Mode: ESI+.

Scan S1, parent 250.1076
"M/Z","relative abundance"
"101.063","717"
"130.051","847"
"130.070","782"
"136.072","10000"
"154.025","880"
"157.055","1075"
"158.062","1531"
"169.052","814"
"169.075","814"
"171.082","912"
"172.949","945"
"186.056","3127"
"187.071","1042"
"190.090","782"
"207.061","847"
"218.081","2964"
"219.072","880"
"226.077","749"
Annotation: C13H16NO4+; most likely C13H15NO4 as [M+H]+. No structure assigned. Confidence 0.70. Retention time: 1.1 min.
Structure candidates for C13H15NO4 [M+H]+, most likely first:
- semecarpifoline, COCc1c(OC)c2ccc(OC)cc2[nH]c1=O, p=0.11
- COCc1c(C(=O)OC)c2cc(O)ccc2n1C, p=0.04
- 4-(2,2-dimethoxyethylamino)chromen-2-one, COC(CNc1cc(=O)oc2ccccc12)OC, p=0.04
- not listed, p=0.81
Peaks:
- 218.081 C12H12NO3+ (loss of CH4O)

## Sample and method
Organism: Homo sapiens
Instrument: maXis
Material: feces
Project: Danone fermentation study
